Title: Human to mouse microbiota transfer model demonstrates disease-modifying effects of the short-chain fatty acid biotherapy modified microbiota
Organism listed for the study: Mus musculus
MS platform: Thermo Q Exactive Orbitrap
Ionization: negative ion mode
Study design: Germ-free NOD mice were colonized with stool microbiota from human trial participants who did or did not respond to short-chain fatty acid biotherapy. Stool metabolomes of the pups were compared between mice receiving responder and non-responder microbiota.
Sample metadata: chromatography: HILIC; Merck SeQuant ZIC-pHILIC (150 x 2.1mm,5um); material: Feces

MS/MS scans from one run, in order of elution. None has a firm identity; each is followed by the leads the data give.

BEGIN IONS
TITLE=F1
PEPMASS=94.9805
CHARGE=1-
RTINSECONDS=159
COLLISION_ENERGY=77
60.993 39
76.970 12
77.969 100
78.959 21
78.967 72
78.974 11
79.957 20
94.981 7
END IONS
Likely inorganic or metal-containing ion. Confidence 0.80.

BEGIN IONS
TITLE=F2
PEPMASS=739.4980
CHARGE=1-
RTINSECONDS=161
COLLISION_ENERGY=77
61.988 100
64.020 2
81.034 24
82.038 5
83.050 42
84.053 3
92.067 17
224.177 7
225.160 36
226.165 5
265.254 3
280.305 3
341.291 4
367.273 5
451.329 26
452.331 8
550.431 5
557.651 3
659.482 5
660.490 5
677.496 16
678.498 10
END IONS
Low-mass fragments fit 83.050 C5H7O-, 81.034 C5H5O-.

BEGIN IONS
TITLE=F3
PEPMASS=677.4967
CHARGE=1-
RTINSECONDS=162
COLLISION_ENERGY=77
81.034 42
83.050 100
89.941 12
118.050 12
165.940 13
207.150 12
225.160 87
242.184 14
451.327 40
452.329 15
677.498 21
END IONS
Ion formula probably C36H65N6O6-. Confidence 0.81.
Fragment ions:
m/z 677.498 C36H65N6O6- precursor
m/z 451.327 C24H43N4O4-
m/z 225.160 C12H21N2O2-
m/z 207.150 C12H19N2O-
m/z 83.050 C5H7O-
m/z 81.034 C5H5O-

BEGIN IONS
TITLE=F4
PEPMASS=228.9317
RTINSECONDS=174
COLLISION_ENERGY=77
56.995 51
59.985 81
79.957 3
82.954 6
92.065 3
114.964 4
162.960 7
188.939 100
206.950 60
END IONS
Likely inorganic or metal-containing ion. Confidence 0.80.

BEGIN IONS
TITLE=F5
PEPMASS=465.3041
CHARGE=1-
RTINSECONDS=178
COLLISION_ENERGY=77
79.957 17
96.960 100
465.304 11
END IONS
Tentatively cholesterol sulfate, CC(C)CCCC(C)C1CCC2C3CC=C4CC(OS(=O)(=O)O)CCC4(C)C3CCC12C (C27H46O4S, [M-H]-). Class: Steroids and steroid derivatives. Confidence 0.52.
Chance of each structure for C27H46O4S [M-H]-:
cholesterol sulfate, CC(C)CCCC(C)C1CCC2C3CC=C4CC(OS(=O)(=O)O)CCC4(C)C3CCC12C 52%
other 48%
Fragment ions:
m/z 465.304 C27H45O4S- precursor
m/z 96.960 HO4S-

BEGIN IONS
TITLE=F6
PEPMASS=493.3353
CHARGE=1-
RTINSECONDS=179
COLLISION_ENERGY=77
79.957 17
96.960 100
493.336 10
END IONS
[M-H]- of C29H50O4S; probably beta-Sitosteryl sulfate, CCC(CCC(C)C1CCC2C3CC=C4CC(OS(=O)(=O)O)CCC4(C)C3CCC12C)C(C)C or a near isomer. Class: Steroids and steroid derivatives. Confidence 0.72.
Chance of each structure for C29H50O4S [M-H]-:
beta-Sitosteryl sulfate, CCC(CCC(C)C1CCC2C3CC=C4CC(OS(=O)(=O)O)CCC4(C)C3CCC12C)C(C)C 20%
other 80%
Fragment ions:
m/z 493.336 C29H49O4S- precursor
m/z 96.960 HO4S-

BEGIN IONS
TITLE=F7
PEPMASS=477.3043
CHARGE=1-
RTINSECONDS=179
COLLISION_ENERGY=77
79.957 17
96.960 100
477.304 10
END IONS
[M-H]- of C28H46O4S; probably CC(C)C(C)C=CC(C)C1CCC2C3CC=C4CC(OS(=O)(=O)O)CCC4(C)C3CCC12C or a near isomer. Class: Steroids and steroid derivatives. Confidence 0.86.
Chance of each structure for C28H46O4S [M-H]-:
CC(C)C(C)C=CC(C)C1CCC2C3CC=C4CC(OS(=O)(=O)O)CCC4(C)C3CCC12C 32%
C=CC(C)CCCC(C)C1CCC2C3CC=C4CC(OS(=O)(=O)O)CCC4(C)C3CCC12C 4%
other 64%
Fragment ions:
m/z 477.304 C28H45O4S- precursor
m/z 96.960 HO4S-

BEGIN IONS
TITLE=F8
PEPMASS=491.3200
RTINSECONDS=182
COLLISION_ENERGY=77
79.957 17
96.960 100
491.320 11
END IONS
Tentatively CCC(C=CC(C)C1CCC2C3CC=C4CC(OS(=O)(=O)O)CCC4(C)C3CCC12C)C(C)C (C29H48O4S, [M-H]-). Class: Steroids and steroid derivatives. Confidence 0.51.
Chance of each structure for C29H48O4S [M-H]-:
CCC(C=CC(C)C1CCC2C3CC=C4CC(OS(=O)(=O)O)CCC4(C)C3CCC12C)C(C)C 51%
CC(C)C(CCC(C)C1CCC2C3CC=C4C5CC5(C)CCC4(C)C3CCC12C)OS(=O)(=O)O 5%
other 44%
Fragment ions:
m/z 491.320 C29H47O4S- precursor
m/z 96.960 HO4S-

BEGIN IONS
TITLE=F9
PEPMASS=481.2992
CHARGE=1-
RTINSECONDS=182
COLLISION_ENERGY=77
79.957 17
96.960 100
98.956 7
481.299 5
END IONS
Tentatively larsucosterol, CC(CCCC(C)(C)O)C1CCC2C3CC=C4CC(OS(=O)(=O)O)CCC4(C)C3CCC12C or a related isomer (C27H46O5S, [M-H]-). Confidence 0.52.
Chance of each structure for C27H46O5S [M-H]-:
larsucosterol, CC(CCCC(C)(C)O)C1CCC2C3CC=C4CC(OS(=O)(=O)O)CCC4(C)C3CCC12C 27%
CC(C)CCCC(C)C1CCC2C3CC4OC45CC(OS(=O)(=O)O)CCC5(C)C3CCC12C 15%
hydroxycholesterol 24-sulfate, CC(C)C(CCC(C)C1CCC2C3CC=C4CC(O)CCC4(C)C3CCC12C)OS(=O)(=O)O 12%
hydroxycholesterol 3-sulfate, CC(C)C(O)CCC(C)C1CCC2C3CC=C4CC(OS(=O)(=O)O)CCC4(C)C3CCC12C 6%
other 40%
Fragment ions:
m/z 481.299 C27H45O5S- precursor
m/z 96.960 HO4S-

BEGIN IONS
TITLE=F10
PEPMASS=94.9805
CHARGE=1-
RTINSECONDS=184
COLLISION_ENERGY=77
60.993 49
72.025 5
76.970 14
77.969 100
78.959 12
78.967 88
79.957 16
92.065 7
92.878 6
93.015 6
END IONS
Likely inorganic or metal-containing ion. Confidence 0.80.

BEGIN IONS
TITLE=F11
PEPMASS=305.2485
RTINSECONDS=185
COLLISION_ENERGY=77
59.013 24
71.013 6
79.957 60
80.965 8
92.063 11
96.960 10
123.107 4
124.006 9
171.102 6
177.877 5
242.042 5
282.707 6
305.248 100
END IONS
Composition C20H33O2-; not identified further.

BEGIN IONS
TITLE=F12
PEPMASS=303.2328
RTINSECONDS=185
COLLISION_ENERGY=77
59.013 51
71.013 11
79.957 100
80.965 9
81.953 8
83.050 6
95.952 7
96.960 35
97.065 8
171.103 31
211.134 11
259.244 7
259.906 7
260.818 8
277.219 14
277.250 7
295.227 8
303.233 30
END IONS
Ion formula probably C20H31O2-. Some main peaks are unassigned, so the spectrum may be mixed.

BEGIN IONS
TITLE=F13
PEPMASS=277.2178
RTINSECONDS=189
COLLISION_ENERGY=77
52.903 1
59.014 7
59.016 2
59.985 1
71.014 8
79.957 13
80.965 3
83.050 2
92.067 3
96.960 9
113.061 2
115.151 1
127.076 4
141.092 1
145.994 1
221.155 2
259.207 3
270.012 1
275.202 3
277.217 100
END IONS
Ion C18H29O2-, likely [M-H]- of C18H30O2; structure open.

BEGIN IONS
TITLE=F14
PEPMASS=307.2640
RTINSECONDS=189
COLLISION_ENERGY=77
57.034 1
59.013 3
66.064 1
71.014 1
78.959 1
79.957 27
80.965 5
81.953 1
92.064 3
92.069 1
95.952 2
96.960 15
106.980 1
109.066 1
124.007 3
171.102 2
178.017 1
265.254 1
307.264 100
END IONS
Ion formula probably C20H35O2-.

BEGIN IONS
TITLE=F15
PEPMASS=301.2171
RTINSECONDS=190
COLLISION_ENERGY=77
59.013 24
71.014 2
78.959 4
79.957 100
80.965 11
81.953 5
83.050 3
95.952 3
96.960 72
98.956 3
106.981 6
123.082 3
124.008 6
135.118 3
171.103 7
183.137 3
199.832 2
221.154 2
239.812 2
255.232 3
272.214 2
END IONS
Ion formula probably C20H29O2-. Some main peaks are unassigned, so the spectrum may be mixed.

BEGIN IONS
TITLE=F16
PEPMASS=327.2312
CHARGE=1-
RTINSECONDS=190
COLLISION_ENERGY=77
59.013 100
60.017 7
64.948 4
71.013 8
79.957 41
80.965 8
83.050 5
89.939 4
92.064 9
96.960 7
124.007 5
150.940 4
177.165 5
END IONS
Probably FA 20:3, C20H34O2, as [M+Na-2H]-. This ion alone may not settle the call. Confidence 0.76.
Fragment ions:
m/z 177.165 C13H21- (loss of C7H11NaO2)
m/z 83.050 C5H7O-
m/z 71.013 C3H3O2-
m/z 59.013 C2H3O2-

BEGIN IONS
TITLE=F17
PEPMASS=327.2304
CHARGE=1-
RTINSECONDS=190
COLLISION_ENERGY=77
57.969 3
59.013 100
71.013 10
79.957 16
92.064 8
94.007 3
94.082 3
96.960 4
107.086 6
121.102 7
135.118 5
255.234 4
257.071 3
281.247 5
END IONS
Probably FA 20:3, C20H34O2, as [M+Na-2H]-. This ion alone may not settle the call. Confidence 0.79.
Fragment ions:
m/z 135.118 C10H15- (loss of C10H17NaO2)
m/z 121.102 C9H13-
m/z 107.086 C8H11-
m/z 71.013 C3H3O2-
m/z 59.013 C2H3O2-

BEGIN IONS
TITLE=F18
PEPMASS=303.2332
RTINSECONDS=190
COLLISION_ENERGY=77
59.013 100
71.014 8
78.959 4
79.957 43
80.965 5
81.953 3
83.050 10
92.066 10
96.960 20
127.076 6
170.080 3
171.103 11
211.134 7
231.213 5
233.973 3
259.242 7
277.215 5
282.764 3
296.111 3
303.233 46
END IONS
Probably FA 20:4, C20H32O2, as [M-H]-. Confidence 0.73.
Fragment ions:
m/z 303.233 C20H31O2- precursor
m/z 259.242 C19H31- (loss of CO2)
m/z 127.076 C7H11O2- (loss of C13H20)
m/z 83.050 C5H7O-
m/z 71.014 C3H3O2-
m/z 59.013 C2H3O2-

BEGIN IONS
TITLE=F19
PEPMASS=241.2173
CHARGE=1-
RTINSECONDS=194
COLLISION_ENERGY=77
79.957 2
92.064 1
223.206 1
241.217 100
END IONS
Ion C15H29O2-, likely [M-H]- of C15H30O2; structure open.
